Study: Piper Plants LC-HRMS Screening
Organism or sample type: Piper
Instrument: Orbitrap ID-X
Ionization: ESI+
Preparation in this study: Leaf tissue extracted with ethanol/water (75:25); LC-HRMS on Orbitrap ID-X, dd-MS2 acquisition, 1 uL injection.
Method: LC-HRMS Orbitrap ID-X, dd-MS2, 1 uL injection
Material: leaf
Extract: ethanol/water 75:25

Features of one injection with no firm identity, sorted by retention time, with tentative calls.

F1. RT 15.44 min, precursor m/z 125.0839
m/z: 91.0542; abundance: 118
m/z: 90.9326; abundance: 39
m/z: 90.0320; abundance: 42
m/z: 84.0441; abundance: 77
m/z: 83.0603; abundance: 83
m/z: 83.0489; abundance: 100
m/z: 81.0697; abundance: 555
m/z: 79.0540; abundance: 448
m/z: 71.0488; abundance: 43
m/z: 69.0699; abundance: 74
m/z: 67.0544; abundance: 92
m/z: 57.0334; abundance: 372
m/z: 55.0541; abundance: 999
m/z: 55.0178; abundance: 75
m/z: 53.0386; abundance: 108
By mass alone: 84.0441 C4H6NO+, 83.0603 C4H7N2+, 83.0489 C5H7O+, 81.0697 C6H9+, 79.0540 C6H7+, 69.0699 C5H9+, 67.0544 C5H7+, 57.0334 C3H5O+, 55.0541 C4H7+, 55.0178 C3H3O+, 53.0386 C4H5+. No formula scored well. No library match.

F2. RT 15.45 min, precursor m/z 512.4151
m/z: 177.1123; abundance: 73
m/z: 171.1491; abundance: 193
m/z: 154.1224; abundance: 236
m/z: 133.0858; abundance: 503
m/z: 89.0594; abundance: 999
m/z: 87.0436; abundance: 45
Ion formula probably C26H58NO8+. Likely class: Organooxygen compounds.
Assigned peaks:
87.0436 = C4H7O2+
89.0594 = C4H9O2+
133.0858 = C6H13O3+
154.1224 = C9H16NO+
177.1123 = C8H17O4+

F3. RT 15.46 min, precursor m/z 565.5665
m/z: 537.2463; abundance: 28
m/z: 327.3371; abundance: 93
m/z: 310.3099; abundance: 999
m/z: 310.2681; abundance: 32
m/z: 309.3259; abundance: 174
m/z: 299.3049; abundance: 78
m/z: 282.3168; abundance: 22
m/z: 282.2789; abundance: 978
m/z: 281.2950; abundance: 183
[M+H]+ of C36H72N2O2; probably N-[2-(hexadecanoylamino)ethyl]octadecanamide, CCCCCCCCCCCCCCCCCC(=O)NCCNC(=O)CCCCCCCCCCCCCCC or a near isomer. Likely class: Fatty Acyls.
Possible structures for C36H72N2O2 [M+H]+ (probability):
N-[2-(hexadecanoylamino)ethyl]octadecanamide, CCCCCCCCCCCCCCCCCC(=O)NCCNC(=O)CCCCCCCCCCCCCCC 0.73
other 0.27
Assigned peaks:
281.2950 = C18H37N2+
282.2789 = C18H36NO+
299.3049 = C18H39N2O+
309.3259 = C20H41N2+
310.3099 = C20H40NO+
327.3371 = C20H43N2O+

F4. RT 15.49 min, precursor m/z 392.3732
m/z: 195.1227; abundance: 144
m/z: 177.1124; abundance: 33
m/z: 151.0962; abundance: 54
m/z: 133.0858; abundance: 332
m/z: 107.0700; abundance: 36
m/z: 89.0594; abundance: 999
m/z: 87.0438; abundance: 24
By mass alone: 151.0962 C6H15O4+, 133.0858 C6H13O3+, 89.0594 C4H9O2+. Often a marker: 133.0858 (polyethylene glycol unit), 89.0594 (polyethylene glycol unit); isomers are possible. No formula scored well. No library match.

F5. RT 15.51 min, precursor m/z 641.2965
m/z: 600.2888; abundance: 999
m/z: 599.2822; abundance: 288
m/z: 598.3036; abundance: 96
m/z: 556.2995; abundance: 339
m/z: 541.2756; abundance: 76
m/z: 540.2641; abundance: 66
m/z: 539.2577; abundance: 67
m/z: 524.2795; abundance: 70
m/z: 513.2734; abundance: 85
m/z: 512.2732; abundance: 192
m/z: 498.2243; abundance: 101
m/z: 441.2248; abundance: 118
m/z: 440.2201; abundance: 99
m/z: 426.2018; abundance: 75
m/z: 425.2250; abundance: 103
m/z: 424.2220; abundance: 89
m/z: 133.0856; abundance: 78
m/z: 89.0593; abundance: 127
By mass alone: 133.0856 C6H13O3+, 89.0593 C4H9O2+. No formula scored well. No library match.

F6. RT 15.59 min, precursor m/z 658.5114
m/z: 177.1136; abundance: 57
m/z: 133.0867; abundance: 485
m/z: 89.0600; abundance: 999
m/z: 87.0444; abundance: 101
Ion C33H72NO11+, likely [M+NH4]+ of C33H68O11; structure open. Likely class: Organooxygen compounds.
Possible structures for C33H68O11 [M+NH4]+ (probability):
C13-Alcohol-10-ethoxylate, CCCCCCCCCCCCCOCCOCCOCCOCCOCCOCCOCCOCCOCCOCCO 0.23
CCCCCCCCCCCC(C)OCCOCCOCCOCCOCCOCCOCCOCCOCCOCCO 0.20
CC(C)CCCCCCCCCCOCCOCCOCCOCCOCCOCCOCCOCCOCCOCCO 0.05
other 0.52
Assigned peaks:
87.0444 = C4H7O2+
89.0600 = C4H9O2+

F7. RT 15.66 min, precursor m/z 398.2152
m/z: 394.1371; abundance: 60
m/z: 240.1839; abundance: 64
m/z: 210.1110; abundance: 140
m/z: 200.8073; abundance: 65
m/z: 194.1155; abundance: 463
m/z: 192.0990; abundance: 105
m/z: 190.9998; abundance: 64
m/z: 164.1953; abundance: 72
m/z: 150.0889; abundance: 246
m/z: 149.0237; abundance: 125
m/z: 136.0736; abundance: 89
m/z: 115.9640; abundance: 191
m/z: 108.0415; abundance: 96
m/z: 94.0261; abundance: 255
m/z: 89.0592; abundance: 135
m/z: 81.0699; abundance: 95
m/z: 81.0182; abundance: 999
By mass alone: 89.0592 C4H9O2+, 81.0699 C6H9+. Tentative formulas, best first: C18H33NNaO7+ (73% of fragment height). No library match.

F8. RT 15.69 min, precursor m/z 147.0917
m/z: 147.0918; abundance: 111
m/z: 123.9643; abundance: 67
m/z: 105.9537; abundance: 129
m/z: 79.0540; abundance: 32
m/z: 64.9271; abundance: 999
Ion formula probably C9H11N2+. This spectrum alone may not be enough to confirm it. Much of the strong signal is not assigned to this ion.

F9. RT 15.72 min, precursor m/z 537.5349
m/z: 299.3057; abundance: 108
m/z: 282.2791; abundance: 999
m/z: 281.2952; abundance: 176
[M+H]+ of C34H68N2O2; probably N-[2-(hexadecanoylamino)ethyl]hexadecanamide, CCCCCCCCCCCCCCCC(=O)NCCNC(=O)CCCCCCCCCCCCCCC or a near isomer. Likely class: Fatty Acyls.
Possible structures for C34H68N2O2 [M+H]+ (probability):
N-[2-(hexadecanoylamino)ethyl]hexadecanamide, CCCCCCCCCCCCCCCC(=O)NCCNC(=O)CCCCCCCCCCCCCCC 0.73
2-hexyl-N-[2-(2-hexyldecanoylamino)ethyl]decanamide, CCCCCCCCC(CCCCCC)C(=O)NCCNC(=O)C(CCCCCC)CCCCCCCC 0.04
other 0.23
Assigned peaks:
281.2952 = C18H37N2+
282.2791 = C18H36NO+
299.3057 = C18H39N2O+

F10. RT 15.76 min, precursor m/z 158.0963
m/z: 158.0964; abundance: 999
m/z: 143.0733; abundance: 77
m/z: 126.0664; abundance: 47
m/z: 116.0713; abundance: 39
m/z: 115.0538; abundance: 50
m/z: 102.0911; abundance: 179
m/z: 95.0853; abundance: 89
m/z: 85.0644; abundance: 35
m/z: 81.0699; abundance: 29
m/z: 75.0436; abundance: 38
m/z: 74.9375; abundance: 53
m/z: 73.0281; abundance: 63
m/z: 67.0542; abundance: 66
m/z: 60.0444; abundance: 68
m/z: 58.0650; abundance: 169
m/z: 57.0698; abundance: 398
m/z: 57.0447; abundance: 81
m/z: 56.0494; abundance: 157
Ion formula probably C11H12N+.

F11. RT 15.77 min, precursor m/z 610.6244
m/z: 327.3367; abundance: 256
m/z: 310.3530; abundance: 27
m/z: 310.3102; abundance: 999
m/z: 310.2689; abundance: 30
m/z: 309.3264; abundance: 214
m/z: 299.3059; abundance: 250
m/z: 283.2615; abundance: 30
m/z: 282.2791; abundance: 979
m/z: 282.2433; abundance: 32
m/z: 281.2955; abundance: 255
Tentative formulas, best first: C38H80N3O2+ (86% of fragment height). Top candidate: [M+H]+ of C38H79N3O2. Assuming C38H80N3O2+: assigned ions: 327.3367 C20H43N2O+, 310.3102 C20H40NO+, 309.3264 C20H41N2+, 299.3059 C18H39N2O+, 282.2791 C18H36NO+, 281.2955 C18H37N2+. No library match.

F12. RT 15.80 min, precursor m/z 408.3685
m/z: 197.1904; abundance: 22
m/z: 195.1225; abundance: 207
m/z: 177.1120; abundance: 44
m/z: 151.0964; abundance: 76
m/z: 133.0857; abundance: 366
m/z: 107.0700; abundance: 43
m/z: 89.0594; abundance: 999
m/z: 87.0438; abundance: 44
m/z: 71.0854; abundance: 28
Tentatively 2-[2-[2-(2-tetradecoxyethoxy)ethoxy]ethoxy]ethanol, CCCCCCCCCCCCCCOCCOCCOCCOCCO or a related isomer (C22H46O5, [M+NH4]+). Likely class: Organooxygen compounds.
Possible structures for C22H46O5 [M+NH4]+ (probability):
2-[2-[2-(2-tetradecoxyethoxy)ethoxy]ethoxy]ethanol, CCCCCCCCCCCCCCOCCOCCOCCOCCO 0.65
other 0.35
Assigned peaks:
87.0438 = C4H7O2+
107.0700 = C4H11O3+
151.0964 = C6H15O4+
195.1225 = C8H19O5+

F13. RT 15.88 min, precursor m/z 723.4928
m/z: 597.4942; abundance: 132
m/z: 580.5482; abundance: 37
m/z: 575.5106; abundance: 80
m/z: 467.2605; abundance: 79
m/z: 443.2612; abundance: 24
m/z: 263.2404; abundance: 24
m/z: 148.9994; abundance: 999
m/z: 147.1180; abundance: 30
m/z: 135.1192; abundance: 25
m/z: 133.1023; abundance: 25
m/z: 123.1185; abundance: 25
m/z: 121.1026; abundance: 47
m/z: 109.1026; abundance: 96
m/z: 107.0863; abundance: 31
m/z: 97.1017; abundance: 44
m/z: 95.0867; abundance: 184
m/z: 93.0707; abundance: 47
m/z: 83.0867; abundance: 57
Ion formula probably C39H73NaO8P+.
Possible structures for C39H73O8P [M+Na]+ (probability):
1-palmitoyl-2-linoleoyl-glycero-3-phosphoethanol, CCCCCC=CCC=CCCCCCCCC(=O)OC(COC(=O)CCCCCCCCCCCCCCC)COP(=O)(O)OCC 0.10
CCCCCC=CCC=CCCCCCCCC(=O)OCC(COP(=O)(O)OCC)OC(=O)CCCCCCCCCCCCCCC 0.04
other 0.86
Assigned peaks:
93.0707 = C7H9+
97.1017 = C7H13+

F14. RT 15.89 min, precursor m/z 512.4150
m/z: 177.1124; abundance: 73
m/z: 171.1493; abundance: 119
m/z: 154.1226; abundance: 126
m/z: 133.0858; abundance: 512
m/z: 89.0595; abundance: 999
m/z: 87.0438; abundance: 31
[M+NH4]+ of C26H54O8; probably Dodecylheptaglycol, CCCCCCCCCCCCOCCOCCOCCOCCOCCOCCOCCO or a near isomer. Likely class: Organooxygen compounds.
Possible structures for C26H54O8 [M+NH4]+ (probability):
Dodecylheptaglycol, CCCCCCCCCCCCOCCOCCOCCOCCOCCOCCOCCO 0.70
other 0.30
Assigned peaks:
89.0595 = C4H9O2+
133.0858 = C6H13O3+
154.1226 = C9H16NO+
177.1124 = C8H17O4+

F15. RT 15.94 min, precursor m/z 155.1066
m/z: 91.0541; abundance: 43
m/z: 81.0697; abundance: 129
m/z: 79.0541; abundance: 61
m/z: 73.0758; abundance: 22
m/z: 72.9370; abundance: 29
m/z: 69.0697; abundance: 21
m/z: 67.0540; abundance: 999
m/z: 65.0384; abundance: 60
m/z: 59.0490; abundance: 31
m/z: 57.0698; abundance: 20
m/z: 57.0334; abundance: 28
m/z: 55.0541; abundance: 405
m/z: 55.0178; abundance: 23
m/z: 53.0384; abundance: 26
Ion C9H15O2+, likely [M+H]+ of C9H14O2; structure open.
Assigned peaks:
55.0541 = C4H7+
65.0384 = C5H5+
67.0540 = C5H7+
79.0541 = C6H7+
81.0697 = C6H9+
91.0541 = C7H7+

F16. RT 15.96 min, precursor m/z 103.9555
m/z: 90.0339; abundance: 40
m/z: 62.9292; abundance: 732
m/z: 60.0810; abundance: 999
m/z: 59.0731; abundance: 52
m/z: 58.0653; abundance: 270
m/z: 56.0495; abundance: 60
No formula scored well. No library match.

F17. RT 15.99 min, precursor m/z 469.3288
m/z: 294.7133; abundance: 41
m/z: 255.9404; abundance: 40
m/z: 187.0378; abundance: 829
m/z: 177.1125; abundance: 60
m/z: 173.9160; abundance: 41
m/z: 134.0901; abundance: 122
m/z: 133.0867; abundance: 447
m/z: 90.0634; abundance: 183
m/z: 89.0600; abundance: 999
Ion formula probably C28H46NaO4+. This ion alone may not settle the call.

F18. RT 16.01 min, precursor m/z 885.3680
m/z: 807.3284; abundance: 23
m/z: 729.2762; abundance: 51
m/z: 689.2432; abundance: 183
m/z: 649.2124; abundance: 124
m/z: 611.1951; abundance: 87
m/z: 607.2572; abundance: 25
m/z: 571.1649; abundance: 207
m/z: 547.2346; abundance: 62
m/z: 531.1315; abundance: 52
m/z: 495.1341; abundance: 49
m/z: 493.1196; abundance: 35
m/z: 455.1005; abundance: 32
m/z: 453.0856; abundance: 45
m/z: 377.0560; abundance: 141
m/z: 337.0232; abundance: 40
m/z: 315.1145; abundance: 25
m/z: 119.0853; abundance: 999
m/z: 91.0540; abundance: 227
[M+H]+ of C53H58O8P2; best candidate, uncertain: CC(C)(c1ccccc1)c1ccc(OP2(=O)OCC3(CO2)COP(=O)(Oc2ccc(C(C)(C)c4ccccc4)cc2C(C)(C)c2ccccc2)OC3)c(C(C)(C)c2ccccc2)c1.
Possible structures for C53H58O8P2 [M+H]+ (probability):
CC(C)(c1ccccc1)c1ccc(OP2(=O)OCC3(CO2)COP(=O)(Oc2ccc(C(C)(C)c4ccccc4)cc2C(C)(C)c2ccccc2)OC3)c(C(C)(C)c2ccccc2)c1 0.58
other 0.42
Assigned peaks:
91.0540 = C7H7+
119.0853 = C9H11+
337.0232 = C11H15O8P2+
377.0560 = C21H14O5P+
453.0856 = C20H23O8P2+
531.1315 = C26H29O8P2+
547.2346 = C29H41O6P2+

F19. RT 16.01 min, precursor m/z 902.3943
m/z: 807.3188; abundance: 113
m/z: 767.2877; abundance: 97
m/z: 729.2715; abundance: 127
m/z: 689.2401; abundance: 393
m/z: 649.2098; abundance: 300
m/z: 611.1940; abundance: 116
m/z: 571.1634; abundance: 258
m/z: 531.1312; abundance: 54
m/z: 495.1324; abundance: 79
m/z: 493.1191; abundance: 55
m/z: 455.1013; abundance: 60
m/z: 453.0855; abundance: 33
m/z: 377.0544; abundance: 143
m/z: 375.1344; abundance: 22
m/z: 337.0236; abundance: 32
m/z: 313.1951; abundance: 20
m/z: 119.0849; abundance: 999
Ion formula probably C53H62NO8P2+. This ion alone may not settle the call.
Assigned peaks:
119.0849 = C9H11+
377.0544 = C14H19O8P2+
455.1013 = C20H25O8P2+
493.1191 = C30H22O5P+
495.1324 = C23H29O8P2+
531.1312 = C26H29O8P2+
571.1634 = C29H33O8P2+
611.1940 = C32H37O8P2+
649.2098 = C35H39O8P2+
689.2401 = C38H43O8P2+
729.2715 = C41H47O8P2+
767.2877 = C44H49O8P2+
807.3188 = C47H53O8P2+

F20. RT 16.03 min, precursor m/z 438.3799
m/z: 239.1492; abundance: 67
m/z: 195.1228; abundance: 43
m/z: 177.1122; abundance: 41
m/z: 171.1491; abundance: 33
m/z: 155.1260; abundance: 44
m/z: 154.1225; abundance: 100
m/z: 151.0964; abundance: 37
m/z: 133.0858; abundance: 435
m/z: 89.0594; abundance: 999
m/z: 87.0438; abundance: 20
Ion C23H52NO6+, likely [M+NH4]+ of C23H48O6; structure open. Likely class: Organooxygen compounds.
Possible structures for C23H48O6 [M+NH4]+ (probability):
2-[2-[2-[2-(2-tridecoxyethoxy)ethoxy]ethoxy]ethoxy]ethanol, CCCCCCCCCCCCCOCCOCCOCCOCCOCCO 0.13
CCCCCCCCCCCC(C)OCCOCCOCCOCCOCCO (in silico) 0.08
CCCCCCCC(CCCCC)OCCOCCOCCOCCOCCO 0.03
other 0.76
Assigned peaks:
154.1225 = C9H16NO+
195.1228 = C8H19O5+
239.1492 = C10H23O6+

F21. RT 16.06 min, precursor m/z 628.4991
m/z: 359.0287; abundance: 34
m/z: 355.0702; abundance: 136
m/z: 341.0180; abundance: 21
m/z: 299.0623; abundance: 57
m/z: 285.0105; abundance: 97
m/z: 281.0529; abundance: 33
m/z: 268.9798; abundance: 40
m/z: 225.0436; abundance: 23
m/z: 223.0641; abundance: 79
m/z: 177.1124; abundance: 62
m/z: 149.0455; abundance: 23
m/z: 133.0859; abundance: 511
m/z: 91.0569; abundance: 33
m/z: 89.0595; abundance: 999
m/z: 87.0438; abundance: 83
Tentatively CCCCCCCCCCCCCCOCCOCCOCCOCCOCCOCCOCCOCCOCCO or a related isomer (C32H66O10, [M+NH4]+). Likely class: Organooxygen compounds.
Possible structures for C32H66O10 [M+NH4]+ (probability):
CCCCCCCCCCCCCCOCCOCCOCCOCCOCCOCCOCCOCCOCCO 0.37
other 0.63
Assigned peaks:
87.0438 = C4H7O2+
89.0595 = C4H9O2+
133.0859 = C6H13O3+
177.1124 = C8H17O4+

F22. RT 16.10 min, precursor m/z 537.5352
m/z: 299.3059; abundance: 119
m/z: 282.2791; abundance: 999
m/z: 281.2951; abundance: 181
[M+H]+ of C34H68N2O2; probably N-[2-(hexadecanoylamino)ethyl]hexadecanamide, CCCCCCCCCCCCCCCC(=O)NCCNC(=O)CCCCCCCCCCCCCCC or a near isomer. Likely class: Fatty Acyls.
Possible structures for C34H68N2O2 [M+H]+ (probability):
N-[2-(hexadecanoylamino)ethyl]hexadecanamide, CCCCCCCCCCCCCCCC(=O)NCCNC(=O)CCCCCCCCCCCCCCC 0.73
2-hexyl-N-[2-(2-hexyldecanoylamino)ethyl]decanamide, CCCCCCCCC(CCCCCC)C(=O)NCCNC(=O)C(CCCCCC)CCCCCCCC 0.04
other 0.23
Assigned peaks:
281.2951 = C18H37N2+
282.2791 = C18H36NO+
299.3059 = C18H39N2O+

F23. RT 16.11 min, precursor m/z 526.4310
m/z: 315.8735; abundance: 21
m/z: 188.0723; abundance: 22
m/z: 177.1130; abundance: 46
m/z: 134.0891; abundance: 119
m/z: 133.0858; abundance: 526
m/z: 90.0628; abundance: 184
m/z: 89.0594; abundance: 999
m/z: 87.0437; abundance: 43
Ion C27H60NO8+, likely [M+NH4]+ of C27H56O8; structure open.
Possible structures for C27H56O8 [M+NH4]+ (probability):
CCCCCCCCCCCCCOCCOCCOCCOCCOCCOCCOCCO 0.18
CCCCCCCCCCCC(C)OCCOCCOCCOCCOCCOCCOCCO (in silico) 0.06
other 0.76
Assigned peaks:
87.0437 = C4H7O2+

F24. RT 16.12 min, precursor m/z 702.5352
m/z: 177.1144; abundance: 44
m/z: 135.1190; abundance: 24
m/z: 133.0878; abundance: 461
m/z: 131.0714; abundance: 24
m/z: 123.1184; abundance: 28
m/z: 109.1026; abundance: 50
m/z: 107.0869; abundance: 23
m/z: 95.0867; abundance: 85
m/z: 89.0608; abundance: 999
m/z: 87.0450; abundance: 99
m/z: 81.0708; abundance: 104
Ion formula probably C35H76NO12+.

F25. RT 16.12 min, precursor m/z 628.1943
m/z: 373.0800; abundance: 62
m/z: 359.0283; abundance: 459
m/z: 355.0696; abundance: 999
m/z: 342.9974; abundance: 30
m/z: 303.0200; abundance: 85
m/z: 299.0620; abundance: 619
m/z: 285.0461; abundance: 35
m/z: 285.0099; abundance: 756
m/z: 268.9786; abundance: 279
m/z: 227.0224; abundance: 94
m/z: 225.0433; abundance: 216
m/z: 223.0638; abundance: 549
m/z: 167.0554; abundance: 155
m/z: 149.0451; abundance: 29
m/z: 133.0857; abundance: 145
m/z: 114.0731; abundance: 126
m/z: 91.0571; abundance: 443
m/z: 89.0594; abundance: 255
Likely siloxane background ion.
